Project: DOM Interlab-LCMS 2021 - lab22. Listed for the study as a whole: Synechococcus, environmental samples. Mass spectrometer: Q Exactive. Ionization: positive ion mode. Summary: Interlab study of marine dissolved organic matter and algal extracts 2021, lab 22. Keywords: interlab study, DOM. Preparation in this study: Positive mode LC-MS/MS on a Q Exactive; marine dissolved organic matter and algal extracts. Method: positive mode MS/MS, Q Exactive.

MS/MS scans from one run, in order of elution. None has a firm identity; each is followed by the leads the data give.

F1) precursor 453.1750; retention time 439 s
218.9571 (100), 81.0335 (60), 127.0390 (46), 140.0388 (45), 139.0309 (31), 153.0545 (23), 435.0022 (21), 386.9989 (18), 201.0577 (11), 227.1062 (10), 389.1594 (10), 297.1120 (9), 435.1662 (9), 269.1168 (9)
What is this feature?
Small ions: 153.0545 C8H9O3+, 127.0390 C6H7O3+, 81.0335 C5H5O+. No formula scored well. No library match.

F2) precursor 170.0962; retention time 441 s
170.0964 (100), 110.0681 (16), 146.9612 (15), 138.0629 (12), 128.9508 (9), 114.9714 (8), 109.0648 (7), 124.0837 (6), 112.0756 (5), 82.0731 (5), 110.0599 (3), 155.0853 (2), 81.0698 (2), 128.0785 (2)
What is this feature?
Ion formula probably C12H12N+. The call may need more than this one scan.

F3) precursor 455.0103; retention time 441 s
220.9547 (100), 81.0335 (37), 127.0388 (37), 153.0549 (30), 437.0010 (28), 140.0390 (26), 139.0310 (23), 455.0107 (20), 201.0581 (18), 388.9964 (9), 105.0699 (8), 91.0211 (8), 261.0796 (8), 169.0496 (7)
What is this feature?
Precursor loses H2O to 437.0010. Small ions: 169.0496 C8H9O4+, 153.0549 C8H9O3+, 127.0388 C6H7O3+, 105.0699 C8H9+, 81.0335 C5H5O+. No formula scored well. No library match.

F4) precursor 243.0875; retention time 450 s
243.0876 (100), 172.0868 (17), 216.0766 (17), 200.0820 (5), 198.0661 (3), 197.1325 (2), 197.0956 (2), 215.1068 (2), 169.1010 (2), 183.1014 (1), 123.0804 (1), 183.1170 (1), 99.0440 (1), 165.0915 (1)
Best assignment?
Tentatively lumichrome, Cc1cc2nc3[nH]c(=O)[nH]c(=O)c3nc2cc1C (C12H10N4O2, [M+H]+). Likely class: Pteridines and derivatives. (p = 0.65).
Chance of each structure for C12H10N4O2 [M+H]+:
- lumichrome, Cc1cc2nc3[nH]c(=O)[nH]c(=O)c3nc2cc1C: 65%
- 8,9-dimethyl-1H-pyrimido[5,4-c]cinnoline-2,4-dione, Cc1cc2nnc3c(=O)[nH]c(=O)[nH]c3c2cc1C: 7%
- other: 28%
Assigned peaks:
- 99.0440 C5H7O2+
- 172.0868 C10H10N3+ (C2HNO2 lost)
- 198.0661 C11H8N3O+ (CH3NO lost)
- 200.0820 C11H10N3O+ (HNCO lost)
- 216.0766 C11H10N3O2+ (HCN lost)
- 243.0876 precursor

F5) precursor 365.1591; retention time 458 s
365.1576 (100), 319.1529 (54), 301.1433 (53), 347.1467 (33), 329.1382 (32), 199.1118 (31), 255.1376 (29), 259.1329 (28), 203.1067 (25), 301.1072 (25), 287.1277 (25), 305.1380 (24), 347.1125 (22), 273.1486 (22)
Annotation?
Likely formula C19H24O7 ([M+H]+, ion C19H25O7+). (p = 0.87).
Assigned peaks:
- 199.1118 C14H15O+
- 203.1067 C13H15O2+
- 255.1376 C17H19O2+
- 259.1329 C16H19O3+
- 273.1486 C17H21O3+ (C2H4O4 lost)
- 287.1277 C17H19O4+ (C2H6O3 lost)
- 301.1072 C17H17O5+ (C2H8O2 lost)
- 301.1433 C18H21O4+ (CH2O2 + H2O lost)
- 305.1380 C17H21O5+ (C2H4O2 lost)
- 319.1529 C18H23O5+ (CH2O2 lost)
- 329.1382 C19H21O5+ (2 H2O lost)
- 365.1576 precursor

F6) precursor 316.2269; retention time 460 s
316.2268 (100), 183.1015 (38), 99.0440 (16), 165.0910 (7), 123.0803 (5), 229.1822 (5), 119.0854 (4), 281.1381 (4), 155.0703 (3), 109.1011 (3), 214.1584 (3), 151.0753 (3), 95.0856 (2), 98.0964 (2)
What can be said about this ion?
Ion formula probably C20H30NO2+.

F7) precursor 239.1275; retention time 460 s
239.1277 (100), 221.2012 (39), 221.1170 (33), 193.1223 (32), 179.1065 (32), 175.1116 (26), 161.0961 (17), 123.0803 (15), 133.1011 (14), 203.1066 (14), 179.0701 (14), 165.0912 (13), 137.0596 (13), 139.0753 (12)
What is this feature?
The ion is C13H19O4+. (p = 1.00).
Assigned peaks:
- 123.0803 C8H11O+
- 133.1011 C10H13+
- 137.0596 C8H9O2+
- 139.0753 C8H11O2+
- 161.0961 C11H13O+ (C2H6O3 lost)
- 165.0912 C10H13O2+ (C3H6O2 lost)
- 175.1116 C12H15O+ (CH2O2 + H2O lost)
- 179.0701 C10H11O3+ (C3H8O lost)
- 179.1065 C11H15O2+ (C2H4O2 lost)
- 193.1223 C12H17O2+ (CH2O2 lost)
- 203.1066 C13H15O2+ (2 H2O lost)
- 221.1170 C13H17O3+ (H2O lost)
- 239.1277 precursor

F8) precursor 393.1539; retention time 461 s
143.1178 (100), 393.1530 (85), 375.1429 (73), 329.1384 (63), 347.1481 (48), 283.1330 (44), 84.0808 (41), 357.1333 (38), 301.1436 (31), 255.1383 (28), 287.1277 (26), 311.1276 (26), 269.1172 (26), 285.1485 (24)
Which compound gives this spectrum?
Precursor loses H2O to 375.1429, 2 H2O to 357.1333, CH2O2 to 347.1481, CH2O2 + H2O to 329.1384. Small ions: 143.1178 C7H15N2O+, 84.0808 C5H10N+. No formula scored well. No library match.

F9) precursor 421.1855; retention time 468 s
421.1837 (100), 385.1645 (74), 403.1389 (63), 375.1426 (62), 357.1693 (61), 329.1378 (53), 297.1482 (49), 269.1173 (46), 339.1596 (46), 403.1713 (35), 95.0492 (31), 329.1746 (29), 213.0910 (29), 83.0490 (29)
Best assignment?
Likely formula C22H28O8 ([M+H]+, ion C22H29O8+). (p = 0.84).
Assigned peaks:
- 83.0490 C5H7O+
- 95.0492 C6H7O+
- 213.0910 C14H13O2+
- 269.1173 C17H17O3+
- 297.1482 C19H21O3+
- 329.1378 C19H21O5+ (C3H8O3 lost)
- 329.1746 C20H25O4+ (C2H4O4 lost)
- 339.1596 C21H23O4+ (CH6O4 lost)
- 357.1693 C21H25O5+ (CH2O2 + H2O lost)
- 375.1426 C20H23O7+ (C2H6O lost)
- 385.1645 C22H25O6+ (2 H2O lost)
- 421.1837 precursor

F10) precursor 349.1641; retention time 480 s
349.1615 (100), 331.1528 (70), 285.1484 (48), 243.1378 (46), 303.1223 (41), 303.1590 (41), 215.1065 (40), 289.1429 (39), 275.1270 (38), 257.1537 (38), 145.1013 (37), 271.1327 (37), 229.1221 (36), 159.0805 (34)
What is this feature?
Precursor loses H2O to 331.1528, CH2O2 to 303.1590, C2H6O to 303.1223, CH2O2 + H2O to 285.1484. Small ions: 145.1013 C11H13+. No formula scored well. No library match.

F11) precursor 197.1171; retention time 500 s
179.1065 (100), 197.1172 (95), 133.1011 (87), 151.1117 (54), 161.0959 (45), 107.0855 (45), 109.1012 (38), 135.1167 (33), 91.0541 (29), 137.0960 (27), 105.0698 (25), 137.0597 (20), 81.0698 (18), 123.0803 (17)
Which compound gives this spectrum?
[M+H]+ of C11H16O3, probably Loliolide, CC1(C)CC(O)CC2(C)OC(=O)C=C12. Likely class: Benzofurans. (p = 0.82).
Chance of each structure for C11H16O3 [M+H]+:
- Loliolide, CC1(C)CC(O)CC2(C)OC(=O)C=C12: 82%
- other: 18%
Assigned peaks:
- 81.0698 C6H9+
- 91.0541 C7H7+
- 105.0698 C8H9+ (C3H8O3 lost)
- 107.0855 C8H11+ (C3H6O3 lost)
- 109.1012 C8H13+ (C3H4O3 lost)
- 123.0803 C8H11O+ (C3H6O2 lost)
- 133.1011 C10H13+ (CH2O2 + H2O lost)
- 135.1167 C10H15+ (CH2O3 lost)
- 137.0597 C8H9O2+ (C3H8O lost)
- 137.0960 C9H13O+ (C2H4O2 lost)
- 151.1117 C10H15O+ (CH2O2 lost)
- 161.0959 C11H13O+ (2 H2O lost)
- 179.1065 C11H15O2+ (H2O lost)
- 197.1172 precursor

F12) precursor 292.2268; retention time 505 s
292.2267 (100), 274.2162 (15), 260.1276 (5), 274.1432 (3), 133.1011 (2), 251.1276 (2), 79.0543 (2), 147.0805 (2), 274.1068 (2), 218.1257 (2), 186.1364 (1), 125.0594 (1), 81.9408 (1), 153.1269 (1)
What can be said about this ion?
Likely formula C18H29NO2 ([M+H]+, ion C18H30NO2+). (p = 0.79).
Chance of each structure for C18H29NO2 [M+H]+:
- CC12CCC3C(CCC4NC(=O)CCC43C)C1CCC2O: 6%
- CN1C(=O)CCC2C3CCC4(C)C(O)CCC4C3CCC21: 4%
- other: 90%
Assigned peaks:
- 79.0543 C6H7+
- 125.0594 C7H9O2+
- 133.1011 C10H13+
- 147.0805 C10H11O+
- 153.1269 C10H17O+
- 274.2162 C18H28NO+ (H2O lost)
- 292.2267 precursor

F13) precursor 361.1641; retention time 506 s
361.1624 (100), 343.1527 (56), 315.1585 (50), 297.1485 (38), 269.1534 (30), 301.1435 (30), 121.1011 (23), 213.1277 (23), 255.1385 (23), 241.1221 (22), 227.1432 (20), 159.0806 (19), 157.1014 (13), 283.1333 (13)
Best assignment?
Likely formula C20H24O6 ([M+H]+, ion C20H25O6+). (p = 0.74).
Assigned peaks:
- 121.1011 C9H13+
- 157.1014 C12H13+
- 159.0806 C11H11O+
- 213.1277 C15H17O+
- 227.1432 C16H19O+
- 241.1221 C16H17O2+
- 255.1385 C17H19O2+
- 269.1534 C18H21O2+ (C2H4O4 lost)
- 283.1333 C18H19O3+ (C2H6O3 lost)
- 297.1485 C19H21O3+ (CH2O2 + H2O lost)
- 301.1435 C18H21O4+ (C2H4O2 lost)
- 315.1585 C19H23O4+ (CH2O2 lost)
- 361.1624 precursor

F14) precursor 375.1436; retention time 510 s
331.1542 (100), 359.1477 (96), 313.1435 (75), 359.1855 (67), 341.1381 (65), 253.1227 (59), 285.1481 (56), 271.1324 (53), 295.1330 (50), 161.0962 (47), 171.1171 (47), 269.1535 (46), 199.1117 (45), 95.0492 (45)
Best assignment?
Ion formula probably C20H23O7+. (p = 0.82).
Assigned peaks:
- 95.0492 C6H7O+
- 161.0962 C11H13O+
- 171.1171 C13H15+
- 199.1117 C14H15O+
- 253.1227 C17H17O2+
- 269.1535 C18H21O2+
- 271.1324 C17H19O3+
- 285.1481 C18H21O3+ (C2H2O4 lost)
- 295.1330 C19H19O3+ (CH4O4 lost)
- 313.1435 C19H21O4+ (CH2O3 lost)
- 331.1542 C19H23O5+ (CO2 lost)

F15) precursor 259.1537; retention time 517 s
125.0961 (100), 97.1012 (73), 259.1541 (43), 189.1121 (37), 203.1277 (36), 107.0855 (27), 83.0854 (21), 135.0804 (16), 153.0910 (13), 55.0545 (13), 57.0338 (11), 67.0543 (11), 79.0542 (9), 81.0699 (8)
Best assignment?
Likely formula C13H22O5 ([M+H]+, ion C13H23O5+). Likely class: Fatty Acyls. (p = 0.87).
Chance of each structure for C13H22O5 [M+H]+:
- COC(=O)CCCCCCCC(=O)OCC1CO1 (in silico): 5%
- 9-[(3-methyloxiran-2-yl)methoxy]-9-oxononanoic acid, CC1OC1COC(=O)CCCCCCCC(=O)O: 4%
- 10-(oxiran-2-ylmethoxy)-10-oxodecanoic acid, O=C(O)CCCCCCCCC(=O)OCC1CO1: 3%
- other: 88%
Assigned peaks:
- 55.0545 C4H7+
- 57.0338 C3H5O+
- 67.0543 C5H7+
- 79.0542 C6H7+
- 81.0699 C6H9+
- 83.0854 C6H11+
- 97.1012 C7H13+
- 107.0855 C8H11+
- 125.0961 C8H13O+
- 135.0804 C9H11O+
- 153.0910 C9H13O2+
- 189.1121 C9H17O4+ (C4H6O lost)
- 203.1277 C10H19O4+ (C3H4O lost)
- 259.1541 precursor

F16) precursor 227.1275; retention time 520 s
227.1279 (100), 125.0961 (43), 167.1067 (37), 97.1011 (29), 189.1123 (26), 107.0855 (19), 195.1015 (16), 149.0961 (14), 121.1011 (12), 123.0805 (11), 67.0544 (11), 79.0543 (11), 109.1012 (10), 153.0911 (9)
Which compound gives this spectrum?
Ion formula probably C12H19O4+. The call may need more than this one scan. (p = 0.83).
Assigned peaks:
- 67.0544 C5H7+
- 79.0543 C6H7+
- 97.1011 C7H13+
- 107.0855 C8H11+
- 109.1012 C8H13+
- 121.1011 C9H13+
- 123.0805 C8H11O+
- 125.0961 C8H13O+
- 149.0961 C10H13O+ (C2H6O3 lost)
- 153.0911 C9H13O2+ (C3H6O2 lost)
- 167.1067 C10H15O2+ (C2H4O2 lost)
- 189.1123 C9H17O4+ (C3H2 lost)
- 195.1015 C11H15O3+ (CH4O lost)
- 227.1279 precursor

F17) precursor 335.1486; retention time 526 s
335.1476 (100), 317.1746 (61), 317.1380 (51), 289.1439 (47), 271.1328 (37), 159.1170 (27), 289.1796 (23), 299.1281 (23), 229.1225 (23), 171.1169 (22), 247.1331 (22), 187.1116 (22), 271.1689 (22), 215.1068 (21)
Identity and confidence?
Likely formula C18H22O6 ([M+H]+, ion C18H23O6+). (p = 0.72).
Assigned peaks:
- 159.1170 C12H15+
- 171.1169 C13H15+
- 187.1116 C13H15O+
- 215.1068 C14H15O2+
- 229.1225 C15H17O2+
- 247.1331 C15H19O3+ (C3H4O3 lost)
- 271.1328 C17H19O3+ (CH2O2 + H2O lost)
- 289.1439 C17H21O4+ (CH2O2 lost)
- 299.1281 C18H19O4+ (2 H2O lost)
- 317.1380 C18H21O5+ (H2O lost)
- 335.1476 precursor

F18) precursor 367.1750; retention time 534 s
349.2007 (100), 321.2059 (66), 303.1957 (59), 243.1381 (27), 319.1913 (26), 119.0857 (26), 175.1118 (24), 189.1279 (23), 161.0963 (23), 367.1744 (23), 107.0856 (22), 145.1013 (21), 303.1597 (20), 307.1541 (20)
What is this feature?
Likely formula C19H26O7 ([M+H]+, ion C19H27O7+). (p = 0.79).
Assigned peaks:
- 107.0856 C8H11+
- 119.0857 C9H11+
- 145.1013 C11H13+
- 161.0963 C11H13O+
- 175.1118 C12H15O+
- 189.1279 C13H17O+
- 243.1381 C16H19O2+
- 303.1597 C18H23O4+ (CH2O2 + H2O lost)
- 307.1541 C17H23O5+ (C2H4O2 lost)
- 367.1744 precursor

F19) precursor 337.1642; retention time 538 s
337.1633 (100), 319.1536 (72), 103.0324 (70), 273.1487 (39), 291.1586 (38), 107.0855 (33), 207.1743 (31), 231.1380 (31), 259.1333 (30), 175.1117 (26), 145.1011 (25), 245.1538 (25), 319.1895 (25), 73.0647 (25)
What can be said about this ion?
Likely formula C18H24O6 ([M+H]+, ion C18H25O6+). (p = 0.84).
Chance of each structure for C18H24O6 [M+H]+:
- Dihydrotetrodecamycin, CC1OC(=O)C2=C1OC1C(O)C3(O)CCCCC3C(C)(C2=O)C1C: 20%
- CC1C2OC(=O)C3C(=O)C(C)(O)OC2C2CCCCC2C1(C)C3=O: 9%
- CCCC1C2=C(CCC3=C(CC1CC)C(=O)OC3O)C(O)OC2=O: 8%
- CC(O)C1OC(=O)CC2C3(C)CCCC4(C)C(=O)OC(C43)C3OC132 (in silico): 4%
- other: 59%
Assigned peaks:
- 73.0647 C4H9O+
- 107.0855 C8H11+
- 145.1011 C11H13+
- 175.1117 C12H15O+
- 207.1743 C14H23O+
- 231.1380 C15H19O2+
- 245.1538 C16H21O2+ (C2H4O4 lost)
- 259.1333 C16H19O3+ (C2H6O3 lost)
- 273.1487 C17H21O3+ (CH2O2 + H2O lost)
- 291.1586 C17H23O4+ (CH2O2 lost)
- 319.1536 C18H23O5+ (H2O lost)
- 337.1633 precursor

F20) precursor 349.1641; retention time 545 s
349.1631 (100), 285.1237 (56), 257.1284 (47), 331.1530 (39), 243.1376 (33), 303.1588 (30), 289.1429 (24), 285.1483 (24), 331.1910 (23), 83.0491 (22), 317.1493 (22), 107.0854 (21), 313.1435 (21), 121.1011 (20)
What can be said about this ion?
Likely formula C19H24O6 ([M+H]+, ion C19H25O6+). (p = 0.78).
Assigned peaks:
- 83.0491 C5H7O+
- 107.0854 C8H11+
- 121.1011 C9H13+
- 243.1376 C16H19O2+
- 285.1483 C18H21O3+ (CH2O2 + H2O lost)
- 289.1429 C17H21O4+ (C2H4O2 lost)
- 303.1588 C18H23O4+ (CH2O2 lost)
- 313.1435 C19H21O4+ (2 H2O lost)
- 331.1530 C19H23O5+ (H2O lost)
- 349.1631 precursor

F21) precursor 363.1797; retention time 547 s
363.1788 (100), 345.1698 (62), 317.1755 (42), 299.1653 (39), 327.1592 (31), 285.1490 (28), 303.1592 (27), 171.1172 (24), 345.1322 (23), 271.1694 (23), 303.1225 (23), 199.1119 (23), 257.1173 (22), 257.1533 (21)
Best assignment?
Likely formula C20H26O6 ([M+H]+, ion C20H27O6+). (p = 0.86).
Assigned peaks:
- 171.1172 C13H15+
- 199.1119 C14H15O+
- 257.1173 C16H17O3+
- 257.1533 C17H21O2+
- 271.1694 C18H23O2+ (C2H4O4 lost)
- 285.1490 C18H21O3+ (C2H6O3 lost)
- 303.1225 C17H19O5+ (C3H8O lost)
- 303.1592 C18H23O4+ (C2H4O2 lost)
- 317.1755 C19H25O4+ (CH2O2 lost)
- 327.1592 C20H23O4+ (2 H2O lost)
- 345.1698 C20H25O5+ (H2O lost)
- 363.1788 precursor

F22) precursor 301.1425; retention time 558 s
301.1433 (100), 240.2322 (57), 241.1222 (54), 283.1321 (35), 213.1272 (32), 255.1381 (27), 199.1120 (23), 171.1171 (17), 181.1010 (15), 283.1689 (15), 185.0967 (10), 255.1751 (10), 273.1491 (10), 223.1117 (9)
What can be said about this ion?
Ion formula probably C18H21O4+. A better scan would help confirm this. (p = 0.86).
Assigned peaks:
- 171.1171 C13H15+
- 181.1010 C14H13+
- 185.0967 C13H13O+
- 199.1120 C14H15O+
- 213.1272 C15H17O+ (C3H4O3 lost)
- 223.1117 C16H15O+ (C2H6O3 lost)
- 241.1222 C16H17O2+ (C2H4O2 lost)
- 255.1381 C17H19O2+ (CH2O2 lost)
- 273.1491 C17H21O3+ (CO lost)
- 283.1321 C18H19O3+ (H2O lost)
- 301.1433 precursor

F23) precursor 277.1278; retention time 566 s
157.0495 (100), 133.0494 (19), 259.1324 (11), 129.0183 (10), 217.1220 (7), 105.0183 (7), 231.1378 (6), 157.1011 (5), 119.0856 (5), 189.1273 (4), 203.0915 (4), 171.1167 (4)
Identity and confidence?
Tentatively Triethyl citrate, CCOC(=O)CC(O)(CC(=O)OCC)C(=O)OCC (C12H20O7, [M+H]+). (p = 0.61).
Chance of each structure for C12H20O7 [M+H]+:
- Triethyl citrate, CCOC(=O)CC(O)(CC(=O)OCC)C(=O)OCC: 61%
- other: 39%
Assigned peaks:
- 105.0183 C3H5O4+
- 119.0856 C9H11+
- 129.0183 C5H5O4+
- 133.0494 C5H9O4+
- 157.0495 C7H9O4+
- 203.0915 C9H15O5+ (C3H6O2 lost)

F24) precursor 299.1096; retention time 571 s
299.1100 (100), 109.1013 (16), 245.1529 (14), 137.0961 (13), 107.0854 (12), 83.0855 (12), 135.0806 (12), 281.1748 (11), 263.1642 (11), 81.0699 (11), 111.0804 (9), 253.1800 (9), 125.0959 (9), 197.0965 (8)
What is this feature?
Tentatively Triethyl citrate, CCOC(=O)CC(O)(CC(=O)OCC)C(=O)OCC (C12H20O7, [M+Na]+). This ion alone may not settle the call. (p = 0.57).
Assigned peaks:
- 81.0699 C6H9+
- 83.0855 C6H11+
- 107.0854 C8H11+
- 109.1013 C8H13+
- 111.0804 C7H11O+
- 125.0959 C8H13O+
- 135.0806 C9H11O+
- 137.0961 C9H13O+
- 299.1100 precursor

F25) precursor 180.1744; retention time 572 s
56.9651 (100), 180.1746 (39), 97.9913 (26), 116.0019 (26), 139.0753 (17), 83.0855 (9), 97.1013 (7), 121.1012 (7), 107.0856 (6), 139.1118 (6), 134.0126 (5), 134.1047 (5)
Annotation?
Ion formula probably C12H22N+. Possibly formed in the source. Some main peaks are unassigned, so the spectrum may be mixed.

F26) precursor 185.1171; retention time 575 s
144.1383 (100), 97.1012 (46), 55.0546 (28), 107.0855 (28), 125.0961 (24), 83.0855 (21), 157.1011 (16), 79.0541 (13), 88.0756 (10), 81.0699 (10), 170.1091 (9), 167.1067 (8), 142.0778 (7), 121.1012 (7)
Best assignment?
Likely formula C10H16O3 ([M+H]+, ion C10H17O3+). (p = 0.79).
Chance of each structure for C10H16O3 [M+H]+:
- 1-Acetylcyclohexyl acetate, CC(=O)OC1(C(C)=O)CCCCC1: 20%
- methyl 3,6-dimethyl-2-oxocyclohexane-1-carboxylate, COC(=O)C1C(=O)C(C)CCC1C: 12%
- (5,5-dimethyl-2-oxocyclohexyl) acetate, CC(=O)OC1CC(C)(C)CCC1=O: 9%
- methyl 2-oxo-1-propan-2-ylcyclopentane-1-carboxylate, COC(=O)C1(C(C)C)CCCC1=O: 4%
- other: 55%
Assigned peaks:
- 55.0546 C4H7+
- 79.0541 C6H7+
- 81.0699 C6H9+
- 83.0855 C6H11+
- 97.1012 C7H13+ (C3H4O3 lost)
- 107.0855 C8H11+ (C2H6O3 lost)
- 121.1012 C9H13+ (CH2O2 + H2O lost)
- 125.0961 C8H13O+ (C2H4O2 lost)
- 167.1067 C10H15O2+ (H2O lost)

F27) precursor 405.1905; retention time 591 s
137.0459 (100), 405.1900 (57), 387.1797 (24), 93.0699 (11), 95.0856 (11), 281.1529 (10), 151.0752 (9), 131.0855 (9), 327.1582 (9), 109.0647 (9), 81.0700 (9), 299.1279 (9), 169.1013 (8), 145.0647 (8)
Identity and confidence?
The ion is C22H29O7+.

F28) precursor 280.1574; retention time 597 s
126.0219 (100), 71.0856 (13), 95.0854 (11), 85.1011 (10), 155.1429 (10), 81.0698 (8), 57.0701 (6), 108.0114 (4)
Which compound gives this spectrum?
Likely formula C12H25NO4S ([M+H]+, ion C12H26NO4S+). Likely class: Fatty Acyls. (p = 0.98).
Chance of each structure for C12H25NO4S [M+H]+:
- Tau-C10:0, CCCCCCCCCC(=O)NCCS(=O)(=O)O: 30%
- other: 70%
Assigned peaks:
- 57.0701 C4H9+
- 71.0856 C5H11+
- 81.0698 C6H9+
- 85.1011 C6H13+
- 95.0854 C7H11+
- 108.0114 C2H6NO2S+
- 126.0219 C2H8NO3S+
- 155.1429 C10H19O+

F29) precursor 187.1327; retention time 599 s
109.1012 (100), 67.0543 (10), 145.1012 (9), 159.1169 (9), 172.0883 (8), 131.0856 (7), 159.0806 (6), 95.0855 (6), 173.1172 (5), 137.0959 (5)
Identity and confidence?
Likely formula C10H18O3 ([M+H]+, ion C10H19O3+). (p = 0.89).
Assigned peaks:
- 67.0543 C5H7+
- 95.0855 C7H11+ (C3H8O3 lost)
- 109.1012 C8H13+ (C2H6O3 lost)
- 137.0959 C9H13O+ (CH6O2 lost)
- 173.1172 C9H17O3+ (CH2 lost)
